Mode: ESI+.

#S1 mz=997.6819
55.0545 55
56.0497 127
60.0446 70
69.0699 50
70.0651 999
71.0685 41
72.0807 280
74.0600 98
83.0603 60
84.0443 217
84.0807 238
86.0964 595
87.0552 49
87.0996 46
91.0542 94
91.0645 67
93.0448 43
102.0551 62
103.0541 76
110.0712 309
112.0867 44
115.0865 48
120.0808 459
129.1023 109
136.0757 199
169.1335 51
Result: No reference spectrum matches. No confident formula. Small ions: 169.1335 C9H17N2O+, 136.0757 C8H10NO+, 129.1023 C6H13N2O+, 120.0808 C8H10N+, 110.0712 C5H8N3+, 103.0541 C8H7+, 102.0551 C4H8NO2+, 91.0542 C7H7+, 86.0964 C5H12N+, 84.0807 C5H10N+, 84.0443 C4H6NO+, 83.0603 C4H7N2+, 74.0600 C3H8NO+, 72.0807 C4H10N+, 70.0651 C4H8N+, 60.0446 C2H6NO+, 56.0497 C3H6N+, 55.0545 C4H7+. Often a marker: 136.0757 (tyrosine immonium), 120.0808 (phenylalanine immonium), 110.0712 (histidine immonium); isomers are possible. It comes off at 5.3 min.

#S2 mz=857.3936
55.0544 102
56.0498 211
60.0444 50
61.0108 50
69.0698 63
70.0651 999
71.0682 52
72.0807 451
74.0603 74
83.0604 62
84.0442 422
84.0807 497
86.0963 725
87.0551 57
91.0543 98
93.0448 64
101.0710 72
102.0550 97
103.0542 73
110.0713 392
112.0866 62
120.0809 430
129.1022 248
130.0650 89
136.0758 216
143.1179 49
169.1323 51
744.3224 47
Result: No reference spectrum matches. No confident formula. Small ions: 136.0758 C8H10NO+, 130.0650 C9H8N+, 129.1022 C6H13N2O+, 120.0809 C8H10N+, 112.0866 C5H10N3+, 110.0713 C5H8N3+, 103.0542 C8H7+, 102.0550 C4H8NO2+, 101.0710 C4H9N2O+, 93.0448 C5H5N2+, 91.0543 C7H7+, 87.0551 C3H7N2O+, 86.0963 C5H12N+, 84.0807 C5H10N+, 84.0442 C4H6NO+, 83.0604 C4H7N2+, 74.0603 C3H8NO+, 72.0807 C4H10N+, 70.0651 C4H8N+, 69.0698 C5H9+, 60.0444 C2H6NO+, 56.0498 C3H6N+, 55.0544 C4H7+. Often a marker: 136.0758 (tyrosine immonium), 120.0809 (phenylalanine immonium), 110.0713 (histidine immonium); isomers are possible. It comes off at 5.2 min.

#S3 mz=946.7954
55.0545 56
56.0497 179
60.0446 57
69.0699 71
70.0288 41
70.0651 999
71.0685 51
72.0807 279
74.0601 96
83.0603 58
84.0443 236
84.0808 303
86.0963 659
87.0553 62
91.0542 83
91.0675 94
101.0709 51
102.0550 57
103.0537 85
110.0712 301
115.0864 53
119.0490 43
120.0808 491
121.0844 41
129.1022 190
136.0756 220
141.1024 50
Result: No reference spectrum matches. No confident formula. Small ions: 141.1024 C7H13N2O+, 136.0756 C8H10NO+, 129.1022 C6H13N2O+, 120.0808 C8H10N+, 115.0864 C5H11N2O+, 110.0712 C5H8N3+, 103.0537 C8H7+, 102.0550 C4H8NO2+, 101.0709 C4H9N2O+, 91.0542 C7H7+, 87.0553 C3H7N2O+, 86.0963 C5H12N+, 84.0808 C5H10N+, 84.0443 C4H6NO+, 83.0603 C4H7N2+, 74.0601 C3H8NO+, 72.0807 C4H10N+, 70.0651 C4H8N+, 69.0699 C5H9+, 60.0446 C2H6NO+, 56.0497 C3H6N+, 55.0545 C4H7+. Often a marker: 136.0756 (tyrosine immonium), 120.0808 (phenylalanine immonium), 110.0712 (histidine immonium); isomers are possible. It comes off at 5.3 min.

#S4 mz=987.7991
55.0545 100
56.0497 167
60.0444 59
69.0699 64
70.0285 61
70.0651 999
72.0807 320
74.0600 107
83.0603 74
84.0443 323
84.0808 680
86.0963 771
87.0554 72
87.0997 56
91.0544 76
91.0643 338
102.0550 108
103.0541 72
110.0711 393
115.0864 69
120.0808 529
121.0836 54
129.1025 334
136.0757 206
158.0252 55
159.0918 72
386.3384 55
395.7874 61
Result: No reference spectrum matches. No confident formula. Small ions: 159.0918 C10H11N2+, 136.0757 C8H10NO+, 129.1025 C6H13N2O+, 120.0808 C8H10N+, 115.0864 C5H11N2O+, 110.0711 C5H8N3+, 103.0541 C8H7+, 102.0550 C4H8NO2+, 91.0544 C7H7+, 87.0554 C3H7N2O+, 86.0963 C5H12N+, 84.0808 C5H10N+, 84.0443 C4H6NO+, 83.0603 C4H7N2+, 74.0600 C3H8NO+, 72.0807 C4H10N+, 70.0651 C4H8N+, 70.0285 C3H4NO+, 69.0699 C5H9+, 60.0444 C2H6NO+, 56.0497 C3H6N+, 55.0545 C4H7+. Often a marker: 136.0757 (tyrosine immonium), 120.0808 (phenylalanine immonium), 110.0711 (histidine immonium); isomers are possible. It comes off at 5.3 min.

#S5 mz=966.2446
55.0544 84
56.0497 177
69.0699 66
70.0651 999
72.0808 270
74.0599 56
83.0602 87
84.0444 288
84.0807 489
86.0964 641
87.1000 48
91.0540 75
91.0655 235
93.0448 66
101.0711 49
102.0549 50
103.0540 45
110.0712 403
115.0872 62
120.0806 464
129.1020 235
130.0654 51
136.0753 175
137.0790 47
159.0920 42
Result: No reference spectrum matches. No confident formula. Small ions: 136.0753 C8H10NO+, 130.0654 C9H8N+, 129.1020 C6H13N2O+, 120.0806 C8H10N+, 110.0712 C5H8N3+, 102.0549 C4H8NO2+, 93.0448 C5H5N2+, 91.0540 C7H7+, 86.0964 C5H12N+, 84.0807 C5H10N+, 84.0444 C4H6NO+, 83.0602 C4H7N2+, 74.0599 C3H8NO+, 72.0808 C4H10N+, 70.0651 C4H8N+, 69.0699 C5H9+, 56.0497 C3H6N+, 55.0544 C4H7+. Often a marker: 136.0753 (tyrosine immonium), 120.0806 (phenylalanine immonium), 110.0712 (histidine immonium); isomers are possible. It comes off at 5.2 min.

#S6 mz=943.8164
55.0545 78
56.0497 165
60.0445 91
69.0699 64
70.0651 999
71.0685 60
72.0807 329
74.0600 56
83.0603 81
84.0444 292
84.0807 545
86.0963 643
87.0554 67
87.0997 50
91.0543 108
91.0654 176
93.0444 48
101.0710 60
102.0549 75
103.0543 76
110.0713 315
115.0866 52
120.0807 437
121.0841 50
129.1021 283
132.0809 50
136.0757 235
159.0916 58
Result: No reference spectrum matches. No confident formula. Small ions: 159.0916 C10H11N2+, 136.0757 C8H10NO+, 129.1021 C6H13N2O+, 120.0807 C8H10N+, 115.0866 C5H11N2O+, 110.0713 C5H8N3+, 103.0543 C8H7+, 102.0549 C4H8NO2+, 101.0710 C4H9N2O+, 91.0543 C7H7+, 87.0554 C3H7N2O+, 86.0963 C5H12N+, 84.0807 C5H10N+, 84.0444 C4H6NO+, 83.0603 C4H7N2+, 74.0600 C3H8NO+, 72.0807 C4H10N+, 70.0651 C4H8N+, 69.0699 C5H9+, 60.0445 C2H6NO+, 56.0497 C3H6N+, 55.0545 C4H7+. Often a marker: 136.0757 (tyrosine immonium), 120.0807 (phenylalanine immonium), 110.0713 (histidine immonium); isomers are possible. It comes off at 5.2 min.

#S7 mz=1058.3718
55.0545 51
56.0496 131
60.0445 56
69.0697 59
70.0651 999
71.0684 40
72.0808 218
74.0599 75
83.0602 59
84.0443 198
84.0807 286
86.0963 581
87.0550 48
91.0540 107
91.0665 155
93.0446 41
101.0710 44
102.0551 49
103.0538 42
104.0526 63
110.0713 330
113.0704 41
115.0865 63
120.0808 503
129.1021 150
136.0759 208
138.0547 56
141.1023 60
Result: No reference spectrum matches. No confident formula. Small ions: 141.1023 C7H13N2O+, 138.0547 C7H8NO2+, 136.0759 C8H10NO+, 129.1021 C6H13N2O+, 120.0808 C8H10N+, 115.0865 C5H11N2O+, 110.0713 C5H8N3+, 91.0540 C7H7+, 86.0963 C5H12N+, 84.0807 C5H10N+, 84.0443 C4H6NO+, 83.0602 C4H7N2+, 74.0599 C3H8NO+, 72.0808 C4H10N+, 70.0651 C4H8N+, 69.0697 C5H9+, 60.0445 C2H6NO+, 56.0496 C3H6N+, 55.0545 C4H7+. Often a marker: 136.0759 (tyrosine immonium), 120.0808 (phenylalanine immonium), 110.0713 (histidine immonium); isomers are possible. It comes off at 5.3 min.

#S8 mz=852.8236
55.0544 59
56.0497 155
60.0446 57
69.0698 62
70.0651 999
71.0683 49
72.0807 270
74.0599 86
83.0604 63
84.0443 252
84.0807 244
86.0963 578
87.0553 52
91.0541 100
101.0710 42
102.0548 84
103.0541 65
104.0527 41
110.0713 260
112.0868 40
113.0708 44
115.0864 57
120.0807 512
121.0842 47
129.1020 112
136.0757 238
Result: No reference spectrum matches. No confident formula. Small ions: 136.0757 C8H10NO+, 129.1020 C6H13N2O+, 120.0807 C8H10N+, 115.0864 C5H11N2O+, 110.0713 C5H8N3+, 103.0541 C8H7+, 102.0548 C4H8NO2+, 91.0541 C7H7+, 87.0553 C3H7N2O+, 86.0963 C5H12N+, 84.0807 C5H10N+, 84.0443 C4H6NO+, 83.0604 C4H7N2+, 74.0599 C3H8NO+, 72.0807 C4H10N+, 70.0651 C4H8N+, 69.0698 C5H9+, 60.0446 C2H6NO+, 56.0497 C3H6N+, 55.0544 C4H7+. Often a marker: 136.0757 (tyrosine immonium), 120.0807 (phenylalanine immonium), 110.0713 (histidine immonium); isomers are possible. It comes off at 5.3 min.

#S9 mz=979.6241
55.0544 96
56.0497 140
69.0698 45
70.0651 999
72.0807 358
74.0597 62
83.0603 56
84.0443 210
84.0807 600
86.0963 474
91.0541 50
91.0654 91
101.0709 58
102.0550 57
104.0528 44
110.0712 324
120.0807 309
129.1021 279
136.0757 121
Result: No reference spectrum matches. No confident formula. Small ions: 136.0757 C8H10NO+, 129.1021 C6H13N2O+, 120.0807 C8H10N+, 110.0712 C5H8N3+, 102.0550 C4H8NO2+, 101.0709 C4H9N2O+, 86.0963 C5H12N+, 84.0807 C5H10N+, 84.0443 C4H6NO+, 83.0603 C4H7N2+, 74.0597 C3H8NO+, 72.0807 C4H10N+, 70.0651 C4H8N+, 56.0497 C3H6N+, 55.0544 C4H7+. Often a marker: 120.0807 (phenylalanine immonium), 110.0712 (histidine immonium), 86.0963 (leucine or isoleucine immonium); isomers are possible. It comes off at 5.2 min.

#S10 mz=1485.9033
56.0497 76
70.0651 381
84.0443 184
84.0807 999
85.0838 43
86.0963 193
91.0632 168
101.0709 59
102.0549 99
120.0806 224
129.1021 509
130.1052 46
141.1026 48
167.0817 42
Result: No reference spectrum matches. No confident formula. Small ions: 129.1021 C6H13N2O+, 120.0806 C8H10N+, 102.0549 C4H8NO2+, 101.0709 C4H9N2O+, 86.0963 C5H12N+, 84.0807 C5H10N+, 84.0443 C4H6NO+, 70.0651 C4H8N+, 56.0497 C3H6N+. Often a marker: 120.0806 (phenylalanine immonium), 86.0963 (leucine or isoleucine immonium), 84.0807 (lysine or pipecolate immonium); isomers are possible. It comes off at 5.3 min.

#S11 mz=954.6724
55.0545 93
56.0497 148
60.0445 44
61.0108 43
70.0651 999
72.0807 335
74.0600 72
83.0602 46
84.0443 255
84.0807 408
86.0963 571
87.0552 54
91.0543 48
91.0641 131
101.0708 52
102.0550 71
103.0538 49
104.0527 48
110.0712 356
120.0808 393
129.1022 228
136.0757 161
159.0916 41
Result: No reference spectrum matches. No confident formula. Small ions: 136.0757 C8H10NO+, 129.1022 C6H13N2O+, 120.0808 C8H10N+, 110.0712 C5H8N3+, 102.0550 C4H8NO2+, 101.0708 C4H9N2O+, 87.0552 C3H7N2O+, 86.0963 C5H12N+, 84.0807 C5H10N+, 84.0443 C4H6NO+, 74.0600 C3H8NO+, 72.0807 C4H10N+, 70.0651 C4H8N+, 56.0497 C3H6N+, 55.0545 C4H7+. Often a marker: 136.0757 (tyrosine immonium), 120.0808 (phenylalanine immonium), 110.0712 (histidine immonium); isomers are possible. It comes off at 5.3 min.

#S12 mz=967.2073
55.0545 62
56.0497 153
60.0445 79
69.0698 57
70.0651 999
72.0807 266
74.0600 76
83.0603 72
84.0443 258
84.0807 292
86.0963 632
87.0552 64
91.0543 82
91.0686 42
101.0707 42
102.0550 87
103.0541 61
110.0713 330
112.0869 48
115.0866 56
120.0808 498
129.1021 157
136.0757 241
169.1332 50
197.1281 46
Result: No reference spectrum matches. No confident formula. Small ions: 136.0757 C8H10NO+, 129.1021 C6H13N2O+, 120.0808 C8H10N+, 115.0866 C5H11N2O+, 110.0713 C5H8N3+, 103.0541 C8H7+, 102.0550 C4H8NO2+, 91.0543 C7H7+, 87.0552 C3H7N2O+, 86.0963 C5H12N+, 84.0807 C5H10N+, 84.0443 C4H6NO+, 83.0603 C4H7N2+, 74.0600 C3H8NO+, 72.0807 C4H10N+, 70.0651 C4H8N+, 69.0698 C5H9+, 60.0445 C2H6NO+, 56.0497 C3H6N+, 55.0545 C4H7+. Often a marker: 136.0757 (tyrosine immonium), 120.0808 (phenylalanine immonium), 110.0713 (histidine immonium); isomers are possible. It comes off at 5.3 min.

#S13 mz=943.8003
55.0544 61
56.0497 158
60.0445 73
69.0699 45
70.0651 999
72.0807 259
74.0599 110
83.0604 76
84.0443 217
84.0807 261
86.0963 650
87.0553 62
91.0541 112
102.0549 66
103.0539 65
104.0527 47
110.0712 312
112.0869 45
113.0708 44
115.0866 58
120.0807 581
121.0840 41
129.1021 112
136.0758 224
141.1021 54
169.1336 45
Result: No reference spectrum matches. No confident formula. Small ions: 141.1021 C7H13N2O+, 136.0758 C8H10NO+, 129.1021 C6H13N2O+, 120.0807 C8H10N+, 115.0866 C5H11N2O+, 110.0712 C5H8N3+, 103.0539 C8H7+, 102.0549 C4H8NO2+, 91.0541 C7H7+, 87.0553 C3H7N2O+, 86.0963 C5H12N+, 84.0807 C5H10N+, 84.0443 C4H6NO+, 83.0604 C4H7N2+, 74.0599 C3H8NO+, 72.0807 C4H10N+, 70.0651 C4H8N+, 60.0445 C2H6NO+, 56.0497 C3H6N+, 55.0544 C4H7+. Often a marker: 136.0758 (tyrosine immonium), 120.0807 (phenylalanine immonium), 110.0712 (histidine immonium); isomers are possible. It comes off at 5.3 min.

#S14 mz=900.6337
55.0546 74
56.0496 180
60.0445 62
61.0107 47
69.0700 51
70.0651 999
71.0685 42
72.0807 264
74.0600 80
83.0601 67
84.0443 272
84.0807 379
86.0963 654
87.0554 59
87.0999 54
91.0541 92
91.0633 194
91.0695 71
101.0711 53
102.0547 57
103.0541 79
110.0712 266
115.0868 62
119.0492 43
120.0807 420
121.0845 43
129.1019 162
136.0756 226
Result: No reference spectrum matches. No confident formula. Small ions: 136.0756 C8H10NO+, 129.1019 C6H13N2O+, 120.0807 C8H10N+, 115.0868 C5H11N2O+, 110.0712 C5H8N3+, 103.0541 C8H7+, 102.0547 C4H8NO2+, 101.0711 C4H9N2O+, 91.0541 C7H7+, 87.0554 C3H7N2O+, 86.0963 C5H12N+, 84.0807 C5H10N+, 84.0443 C4H6NO+, 83.0601 C4H7N2+, 74.0600 C3H8NO+, 72.0807 C4H10N+, 70.0651 C4H8N+, 69.0700 C5H9+, 60.0445 C2H6NO+, 56.0496 C3H6N+, 55.0546 C4H7+. Often a marker: 136.0756 (tyrosine immonium), 120.0807 (phenylalanine immonium), 110.0712 (histidine immonium); isomers are possible. It comes off at 5.3 min.

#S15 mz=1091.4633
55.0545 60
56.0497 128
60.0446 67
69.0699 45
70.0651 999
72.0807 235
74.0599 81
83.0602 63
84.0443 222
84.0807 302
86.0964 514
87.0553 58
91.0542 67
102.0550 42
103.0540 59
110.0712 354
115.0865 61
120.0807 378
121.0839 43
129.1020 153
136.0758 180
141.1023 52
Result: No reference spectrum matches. No confident formula. Small ions: 141.1023 C7H13N2O+, 136.0758 C8H10NO+, 129.1020 C6H13N2O+, 120.0807 C8H10N+, 115.0865 C5H11N2O+, 110.0712 C5H8N3+, 103.0540 C8H7+, 91.0542 C7H7+, 87.0553 C3H7N2O+, 86.0964 C5H12N+, 84.0807 C5H10N+, 84.0443 C4H6NO+, 83.0602 C4H7N2+, 74.0599 C3H8NO+, 72.0807 C4H10N+, 70.0651 C4H8N+, 60.0446 C2H6NO+, 56.0497 C3H6N+, 55.0545 C4H7+. Often a marker: 136.0758 (tyrosine immonium), 120.0807 (phenylalanine immonium), 110.0712 (histidine immonium); isomers are possible. It comes off at 5.3 min.

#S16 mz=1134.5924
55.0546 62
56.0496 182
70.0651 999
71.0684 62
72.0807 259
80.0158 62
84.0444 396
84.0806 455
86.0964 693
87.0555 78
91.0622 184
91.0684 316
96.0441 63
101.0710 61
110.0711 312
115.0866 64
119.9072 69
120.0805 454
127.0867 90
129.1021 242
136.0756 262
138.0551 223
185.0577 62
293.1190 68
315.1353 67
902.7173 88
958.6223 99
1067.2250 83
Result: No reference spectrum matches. No confident formula. Small ions: 138.0551 C7H8NO2+, 136.0756 C8H10NO+, 129.1021 C6H13N2O+, 127.0867 C6H11N2O+, 120.0805 C8H10N+, 115.0866 C5H11N2O+, 110.0711 C5H8N3+, 101.0710 C4H9N2O+, 96.0441 C5H6NO+, 87.0555 C3H7N2O+, 86.0964 C5H12N+, 84.0806 C5H10N+, 84.0444 C4H6NO+, 72.0807 C4H10N+, 70.0651 C4H8N+, 56.0496 C3H6N+, 55.0546 C4H7+. Often a marker: 136.0756 (tyrosine immonium), 120.0805 (phenylalanine immonium), 110.0711 (histidine immonium); isomers are possible. It comes off at 5.3 min.

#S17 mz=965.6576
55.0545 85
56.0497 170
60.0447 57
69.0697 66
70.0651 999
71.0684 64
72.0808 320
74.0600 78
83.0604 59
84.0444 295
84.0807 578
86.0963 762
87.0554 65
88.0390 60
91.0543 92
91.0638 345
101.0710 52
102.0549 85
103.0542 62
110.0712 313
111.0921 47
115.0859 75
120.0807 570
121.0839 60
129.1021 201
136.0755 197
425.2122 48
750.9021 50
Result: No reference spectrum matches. No confident formula. Small ions: 136.0755 C8H10NO+, 129.1021 C6H13N2O+, 120.0807 C8H10N+, 115.0859 C5H11N2O+, 110.0712 C5H8N3+, 103.0542 C8H7+, 102.0549 C4H8NO2+, 101.0710 C4H9N2O+, 91.0543 C7H7+, 88.0390 C3H6NO2+, 87.0554 C3H7N2O+, 86.0963 C5H12N+, 84.0807 C5H10N+, 84.0444 C4H6NO+, 83.0604 C4H7N2+, 74.0600 C3H8NO+, 72.0808 C4H10N+, 70.0651 C4H8N+, 69.0697 C5H9+, 60.0447 C2H6NO+, 56.0497 C3H6N+, 55.0545 C4H7+. Often a marker: 136.0755 (tyrosine immonium), 120.0807 (phenylalanine immonium), 110.0712 (histidine immonium); isomers are possible. It comes off at 5.3 min.

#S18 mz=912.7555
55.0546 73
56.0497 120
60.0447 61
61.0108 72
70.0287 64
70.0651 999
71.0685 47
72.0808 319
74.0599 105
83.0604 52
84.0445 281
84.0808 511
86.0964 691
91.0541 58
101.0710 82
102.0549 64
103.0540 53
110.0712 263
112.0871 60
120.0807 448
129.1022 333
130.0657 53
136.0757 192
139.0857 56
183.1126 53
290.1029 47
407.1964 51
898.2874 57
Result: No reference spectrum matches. No confident formula. Small ions: 136.0757 C8H10NO+, 129.1022 C6H13N2O+, 120.0807 C8H10N+, 112.0871 C5H10N3+, 110.0712 C5H8N3+, 103.0540 C8H7+, 102.0549 C4H8NO2+, 101.0710 C4H9N2O+, 91.0541 C7H7+, 86.0964 C5H12N+, 84.0808 C5H10N+, 84.0445 C4H6NO+, 83.0604 C4H7N2+, 74.0599 C3H8NO+, 72.0808 C4H10N+, 70.0651 C4H8N+, 70.0287 C3H4NO+, 60.0447 C2H6NO+, 56.0497 C3H6N+, 55.0546 C4H7+. Often a marker: 136.0757 (tyrosine immonium), 120.0807 (phenylalanine immonium), 110.0712 (histidine immonium); isomers are possible. It comes off at 5.3 min.

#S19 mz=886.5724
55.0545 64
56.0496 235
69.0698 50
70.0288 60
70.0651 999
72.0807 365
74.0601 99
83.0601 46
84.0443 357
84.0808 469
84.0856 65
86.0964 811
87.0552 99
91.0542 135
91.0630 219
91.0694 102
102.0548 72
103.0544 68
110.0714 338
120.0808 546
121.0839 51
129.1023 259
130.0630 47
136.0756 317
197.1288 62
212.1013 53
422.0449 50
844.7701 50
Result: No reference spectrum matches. No confident formula. Small ions: 136.0756 C8H10NO+, 129.1023 C6H13N2O+, 120.0808 C8H10N+, 110.0714 C5H8N3+, 103.0544 C8H7+, 102.0548 C4H8NO2+, 91.0542 C7H7+, 87.0552 C3H7N2O+, 86.0964 C5H12N+, 84.0808 C5H10N+, 84.0443 C4H6NO+, 74.0601 C3H8NO+, 72.0807 C4H10N+, 70.0651 C4H8N+, 70.0288 C3H4NO+, 56.0496 C3H6N+, 55.0545 C4H7+. Often a marker: 136.0756 (tyrosine immonium), 120.0808 (phenylalanine immonium), 110.0714 (histidine immonium); isomers are possible. It comes off at 5.3 min.

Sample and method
Sample origin: Mus musculus
Mass spectrometer: Q Exactive
Preparation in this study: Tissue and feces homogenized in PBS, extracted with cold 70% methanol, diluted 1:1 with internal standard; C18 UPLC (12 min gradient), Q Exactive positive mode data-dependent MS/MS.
Sample: material: kidney; extract: 70% methanol; genotype: Baat knockout
Study: BAAT knockout mouse metabolome
Keywords: Mouse, bile acid, BAAT
